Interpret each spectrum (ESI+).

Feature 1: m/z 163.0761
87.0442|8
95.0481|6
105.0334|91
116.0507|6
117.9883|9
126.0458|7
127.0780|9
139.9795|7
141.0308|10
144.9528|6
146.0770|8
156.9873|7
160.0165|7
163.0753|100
Likely formula C10H10O2 ([M+H]+, ion C10H11O2+). This scan alone may not settle the call. Elutes at 0.6 min.
Structure candidates for C10H10O2 [M+H]+, most likely first: Benzoylacetone, CC(=O)CC(=O)c1ccccc1 29%; 5-methylidene-4-oxatricyclo[5.2.1.02,6]dec-8-en-3-one, C=C1OC(=O)C2C3C=CC(C3)C12 8%; Allyl benzoate, C=CCOC(=O)c1ccccc1 8%; other 55%
Peak formulas, by exact mass: m/z 163.0753 precursor; m/z 105.0334 C7H5O+; m/z 95.0481 C6H7O+; m/z 87.0442 C4H7O2+

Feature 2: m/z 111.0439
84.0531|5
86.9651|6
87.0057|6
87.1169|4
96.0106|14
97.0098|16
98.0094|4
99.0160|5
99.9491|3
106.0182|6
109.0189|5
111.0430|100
Best ion formula, uncertain: C6H7O2+. This scan alone may not settle the call. Elutes at 0.7 min.

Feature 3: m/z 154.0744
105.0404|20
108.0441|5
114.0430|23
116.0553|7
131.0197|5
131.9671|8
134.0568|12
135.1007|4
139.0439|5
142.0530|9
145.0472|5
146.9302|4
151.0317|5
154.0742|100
Not annotated. Elutes at 0.7 min.

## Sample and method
Organism or sample type: Homo sapiens
Acquired on: maXis
Preparation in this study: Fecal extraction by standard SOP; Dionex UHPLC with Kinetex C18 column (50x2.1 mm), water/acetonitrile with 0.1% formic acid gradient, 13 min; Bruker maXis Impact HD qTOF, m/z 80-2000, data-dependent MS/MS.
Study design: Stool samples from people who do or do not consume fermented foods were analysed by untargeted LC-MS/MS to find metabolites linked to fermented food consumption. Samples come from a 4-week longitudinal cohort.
Material: feces
Dataset: Danone fermentation study
Tags: fecal, fermentation, fermented foods
